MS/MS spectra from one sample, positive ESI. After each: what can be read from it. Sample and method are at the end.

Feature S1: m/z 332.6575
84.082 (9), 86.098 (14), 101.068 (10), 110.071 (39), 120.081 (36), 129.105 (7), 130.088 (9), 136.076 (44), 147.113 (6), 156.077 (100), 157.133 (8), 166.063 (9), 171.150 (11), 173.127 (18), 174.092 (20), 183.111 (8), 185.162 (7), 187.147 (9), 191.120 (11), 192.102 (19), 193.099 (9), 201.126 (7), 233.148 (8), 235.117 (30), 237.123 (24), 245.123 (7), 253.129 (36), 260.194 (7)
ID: Small ions: 120.081 C8H10N+, 110.071 C5H8N3+. Possible markers: 120.081 (phenylalanine immonium), 110.071 (histidine immonium). No confident formula. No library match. Observed at 3.1 min.

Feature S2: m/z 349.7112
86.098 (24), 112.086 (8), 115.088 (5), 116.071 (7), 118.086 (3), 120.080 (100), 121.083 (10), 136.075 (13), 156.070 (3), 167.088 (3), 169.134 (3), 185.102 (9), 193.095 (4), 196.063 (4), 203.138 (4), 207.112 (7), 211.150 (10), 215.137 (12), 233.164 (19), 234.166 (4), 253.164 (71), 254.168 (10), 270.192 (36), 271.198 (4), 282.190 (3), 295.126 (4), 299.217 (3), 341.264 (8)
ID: Small ions: 120.080 C8H10N+, 116.071 C5H10NO2+. Possible markers: 120.080 (phenylalanine immonium). No confident formula. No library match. Observed at 3.2 min.

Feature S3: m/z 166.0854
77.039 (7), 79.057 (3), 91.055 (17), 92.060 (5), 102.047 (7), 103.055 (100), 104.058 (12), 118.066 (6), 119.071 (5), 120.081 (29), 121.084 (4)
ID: Tentatively Phenylalanine, NC(Cc1ccccc1)C(=O)O (C9H11NO2, [M+H]+). Observed at 0.9 min.
Possible structures for C9H11NO2 [M+H]+ (probability): Phenylalanine, NC(Cc1ccccc1)C(=O)O (68%) | other (32%)
Peak formulas, by exact mass: 77.039 C6H5+ (C3H7NO2 lost) | 103.055 C8H7+ (CH5NO2 lost) | 120.081 C8H10N+ (CH2O2 lost)

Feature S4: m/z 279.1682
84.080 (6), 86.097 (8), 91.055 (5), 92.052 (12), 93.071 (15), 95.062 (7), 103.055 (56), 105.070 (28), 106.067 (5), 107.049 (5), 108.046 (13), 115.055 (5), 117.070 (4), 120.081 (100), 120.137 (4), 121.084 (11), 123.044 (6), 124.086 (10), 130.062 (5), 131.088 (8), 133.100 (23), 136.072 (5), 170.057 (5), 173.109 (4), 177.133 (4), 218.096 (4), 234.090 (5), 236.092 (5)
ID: [M+H]+ of C15H22N2O3; a weak lead is H-Phe-Leu-OH, CC(C)CC(NC(=O)C(N)Cc1ccccc1)C(=O)O or something close to it. Likely class: Carboxylic acids and derivatives. Observed at 3.3 min.
Possible structures for C15H22N2O3 [M+H]+ (probability): H-Phe-Leu-OH, CC(C)CC(NC(=O)C(N)Cc1ccccc1)C(=O)O (7%) | Phenylalanylisoleucine, CCC(C)C(NC(=O)C(N)Cc1ccccc1)C(=O)O (5%) | H-Leu-Phe-OH, CC(C)CC(N)C(=O)NC(Cc1ccccc1)C(=O)O (5%) | other (83%)
Peak formulas, by exact mass: 84.080 C5H10N+ | 86.097 C5H12N+ | 91.055 C7H7+ | 103.055 C8H7+ | 105.070 C8H9+ | 107.049 C7H7O+ | 117.070 C9H9+ | 120.081 C8H10N+ | 123.044 C7H7O2+ | 133.100 C10H13+

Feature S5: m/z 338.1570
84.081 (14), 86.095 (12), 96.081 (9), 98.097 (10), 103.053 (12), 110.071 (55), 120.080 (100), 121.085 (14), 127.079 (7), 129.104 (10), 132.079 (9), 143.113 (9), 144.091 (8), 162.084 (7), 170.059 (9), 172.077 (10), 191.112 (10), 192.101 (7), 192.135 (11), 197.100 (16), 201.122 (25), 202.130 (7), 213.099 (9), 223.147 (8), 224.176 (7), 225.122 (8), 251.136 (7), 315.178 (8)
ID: Best ion formula, uncertain: C17H24NO6+. This spectrum alone may not be enough to confirm it. Observed at 3.2 min.
Peak formulas, by exact mass: 84.081 C5H10N+ | 96.081 C6H10N+ | 98.097 C6H12N+ | 103.053 C8H7+ | 120.080 C8H10N+ | 170.059 C11H8NO+ | 192.101 C11H14NO2+ | 197.100 C7H17O6+

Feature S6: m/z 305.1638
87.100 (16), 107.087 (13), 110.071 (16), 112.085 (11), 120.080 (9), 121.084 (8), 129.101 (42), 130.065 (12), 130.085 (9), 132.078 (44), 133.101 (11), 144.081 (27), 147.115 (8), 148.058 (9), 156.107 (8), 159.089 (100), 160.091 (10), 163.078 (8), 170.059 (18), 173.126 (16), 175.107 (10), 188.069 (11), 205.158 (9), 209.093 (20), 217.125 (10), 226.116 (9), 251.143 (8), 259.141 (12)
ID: Small ions: 144.081 C10H10N+, 133.101 C10H13+, 130.065 C9H8N+, 120.080 C8H10N+. No confident formula. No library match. Observed at 3.2 min.

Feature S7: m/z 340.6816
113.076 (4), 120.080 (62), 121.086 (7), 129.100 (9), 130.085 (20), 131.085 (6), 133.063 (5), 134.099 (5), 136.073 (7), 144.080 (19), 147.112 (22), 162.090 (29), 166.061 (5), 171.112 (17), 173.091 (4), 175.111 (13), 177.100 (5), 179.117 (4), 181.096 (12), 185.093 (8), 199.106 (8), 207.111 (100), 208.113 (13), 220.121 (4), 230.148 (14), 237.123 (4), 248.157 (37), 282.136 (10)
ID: Small ions: 131.085 C10H11+, 120.080 C8H10N+. Possible markers: 120.080 (phenylalanine immonium). No confident formula. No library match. Observed at 2.8 min.

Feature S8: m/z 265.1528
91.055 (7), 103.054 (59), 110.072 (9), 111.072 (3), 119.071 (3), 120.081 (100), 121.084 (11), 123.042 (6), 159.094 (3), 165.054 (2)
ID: [M+H]+ of C14H20N2O3; a weak lead is Phenylalanylvaline, CC(C)C(NC(=O)C(N)Cc1ccccc1)C(=O)O or something close to it. Likely class: Carboxylic acids and derivatives. Observed at 2.9 min.
Possible structures for C14H20N2O3 [M+H]+ (probability): Phenylalanylvaline, CC(C)C(NC(=O)C(N)Cc1ccccc1)C(=O)O (64%) | other (36%)
Peak formulas, by exact mass: 91.055 C7H7+ | 103.054 C8H7+ | 120.081 C8H10N+

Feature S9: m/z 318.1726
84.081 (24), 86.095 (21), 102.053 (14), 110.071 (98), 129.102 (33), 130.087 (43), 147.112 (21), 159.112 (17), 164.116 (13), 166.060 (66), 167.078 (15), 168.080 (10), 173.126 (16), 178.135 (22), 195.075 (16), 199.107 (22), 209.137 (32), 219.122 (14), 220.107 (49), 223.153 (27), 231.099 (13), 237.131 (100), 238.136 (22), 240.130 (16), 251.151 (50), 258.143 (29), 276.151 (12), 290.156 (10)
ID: Small ions: 147.112 C6H15N2O2+, 84.081 C5H10N+. Possible markers: 84.081 (lysine or pipecolate immonium). No confident formula. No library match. Observed at 2.8 min.

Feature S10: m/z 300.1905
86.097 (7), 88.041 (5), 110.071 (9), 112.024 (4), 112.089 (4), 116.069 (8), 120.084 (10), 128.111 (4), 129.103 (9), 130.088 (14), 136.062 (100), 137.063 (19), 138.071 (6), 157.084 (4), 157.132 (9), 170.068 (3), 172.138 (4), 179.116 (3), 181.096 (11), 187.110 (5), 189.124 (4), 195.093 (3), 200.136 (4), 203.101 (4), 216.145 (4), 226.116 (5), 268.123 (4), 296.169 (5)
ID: Small ions: 129.103 C6H13N2O+, 86.097 C5H12N+. Formula candidates: C14H26N3O4+ (score 0.12, explains 52%). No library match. Observed at 2.8 min.

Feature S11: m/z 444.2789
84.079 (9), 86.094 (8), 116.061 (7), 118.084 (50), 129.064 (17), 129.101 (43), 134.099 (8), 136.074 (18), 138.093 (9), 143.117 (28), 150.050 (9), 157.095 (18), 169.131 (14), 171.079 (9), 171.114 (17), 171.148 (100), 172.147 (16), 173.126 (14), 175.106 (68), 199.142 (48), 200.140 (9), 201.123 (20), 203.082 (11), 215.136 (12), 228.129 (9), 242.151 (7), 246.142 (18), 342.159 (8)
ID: C20H38N5O6+; most likely C20H37N5O6 as [M+H]+. No structure assigned. Observed at 3.0 min.
Possible structures for C20H37N5O6 [M+H]+ (probability): CC(NC(=O)C(NC(=O)C(N)C(C)C)C(C)C)C(=O)NCC(=O)NC(C(=O)O)C(C)C (in silico) (19%) | other (81%)
Peak formulas, by exact mass: 136.074 C6H8N4+• | 143.117 C7H15N2O+ | 150.050 C3H8N3O4+ | 200.140 C9H18N3O2+ | 201.123 C9H17N2O3+ | 203.082 C11H11N2O2+ | 228.129 C5H18N5O5+

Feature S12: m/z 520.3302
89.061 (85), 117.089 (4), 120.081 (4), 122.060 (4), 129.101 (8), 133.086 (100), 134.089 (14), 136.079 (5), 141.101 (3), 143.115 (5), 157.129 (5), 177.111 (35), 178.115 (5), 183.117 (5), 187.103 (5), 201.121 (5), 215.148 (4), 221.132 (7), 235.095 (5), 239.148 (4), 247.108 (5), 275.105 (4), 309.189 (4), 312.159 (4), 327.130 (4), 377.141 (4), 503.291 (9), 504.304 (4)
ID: [M+NH4]+ of C22H46O12, probably undecaethylene glycol, OCCOCCOCCOCCOCCOCCOCCOCCOCCOCCOCCO. Likely class: Organooxygen compounds. Observed at 3.4 min.
Possible structures for C22H46O12 [M+NH4]+ (probability): undecaethylene glycol, OCCOCCOCCOCCOCCOCCOCCOCCOCCOCCOCCO (85%) | CCOC(O)COCCOCCOCCOCCOCCOCCOCCOCCOCCO (4%) | other (11%)
Peak formulas, by exact mass: 133.086 C6H13O3+ (*CCOCCOCCO) | 177.111 C8H17O4+ (*CCOCCOCCOCCO) | 183.117 C14H15+ | 221.132 C17H17+ | 235.095 C13H15O4+ | 504.304 C21H46NO12+ (CH4 lost)

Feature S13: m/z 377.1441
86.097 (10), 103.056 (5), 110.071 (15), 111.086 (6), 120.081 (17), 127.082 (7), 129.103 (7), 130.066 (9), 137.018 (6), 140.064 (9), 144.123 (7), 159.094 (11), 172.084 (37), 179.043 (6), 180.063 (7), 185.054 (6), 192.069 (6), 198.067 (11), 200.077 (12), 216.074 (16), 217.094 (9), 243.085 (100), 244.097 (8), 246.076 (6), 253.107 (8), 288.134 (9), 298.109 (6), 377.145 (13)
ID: [M+H]+ of C17H20N4O6, probably Riboflavin, Cc1cc2nc3c(=O)[nH]c(=O)nc-3n(CC(O)C(O)C(O)CO)c2cc1C. Likely class: Pteridines and derivatives. Observed at 3.2 min.
Possible structures for C17H20N4O6 [M+H]+ (probability): Riboflavin, Cc1cc2nc3c(=O)[nH]c(=O)nc-3n(CC(O)C(O)C(O)CO)c2cc1C (76%) | Cc1cc2nc(-c3nnco3)c(=O)n(CC(O)C(O)C(O)CO)c2cc1C (6%) | Cc1cc2nc3[nH]c(=O)n(CC(O)C(O)C(O)CO)c(=O)c3nc2cc1C (4%) | Cc1cccc2c1nc1c(=O)n(C)c(=O)nc-1n2CC(O)C(O)C(O)CO (4%) | other (10%)
Peak formulas, by exact mass: 86.097 C5H12N+ | 110.071 C5H8N3+ | 120.081 C8H10N+ | 129.103 C6H13N2O+ | 130.066 C9H8N+ | 137.018 C2H5N2O5+ | 185.054 C7H9N2O4+ | 198.067 C13H10O2+• | 200.077 C8H12N2O4+• | 216.074 C8H12N2O5+• | 243.085 C11H15O6+ | 244.097 C14H14NO3+ | 246.076 C13H12NO4+ | 288.134 C15H18N3O3+ (C2H3NO3 lost) | 377.145 C17H21N4O6+ (precursor)

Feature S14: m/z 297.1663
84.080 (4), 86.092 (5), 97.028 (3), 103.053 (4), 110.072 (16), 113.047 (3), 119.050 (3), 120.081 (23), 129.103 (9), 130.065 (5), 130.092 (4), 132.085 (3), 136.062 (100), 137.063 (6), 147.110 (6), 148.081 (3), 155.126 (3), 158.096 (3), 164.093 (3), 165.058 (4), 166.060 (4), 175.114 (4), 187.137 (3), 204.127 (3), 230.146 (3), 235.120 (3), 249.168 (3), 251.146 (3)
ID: Small ions: 129.103 C6H13N2O+. No confident formula. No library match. Observed at 2.8 min.

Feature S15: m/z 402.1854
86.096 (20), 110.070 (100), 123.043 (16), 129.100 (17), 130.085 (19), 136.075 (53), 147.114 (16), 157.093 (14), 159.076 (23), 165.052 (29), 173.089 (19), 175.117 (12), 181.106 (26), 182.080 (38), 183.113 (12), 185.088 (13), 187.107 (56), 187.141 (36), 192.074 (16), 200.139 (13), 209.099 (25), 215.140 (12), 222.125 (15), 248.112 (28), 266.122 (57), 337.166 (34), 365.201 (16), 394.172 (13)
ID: Losses from the precursor: C6H12O6 to 222.125. Small ions: 159.076 C6H11N2O3+, 110.070 C5H8N3+, 86.096 C5H12N+. Possible markers: 110.070 (histidine immonium), 86.096 (leucine or isoleucine immonium). No confident formula. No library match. Observed at 2.8 min.

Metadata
Organisms in the study include: Homo sapiens, Bacteria
MS platform: Orbitrap Fusion
Preparation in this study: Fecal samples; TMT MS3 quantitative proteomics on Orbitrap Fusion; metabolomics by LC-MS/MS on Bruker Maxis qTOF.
Study: UC Severity Multiomics MSV000082094
Tags: Ulcerative Colitis, Metaproteomics, Quantitative Proteomics
Repository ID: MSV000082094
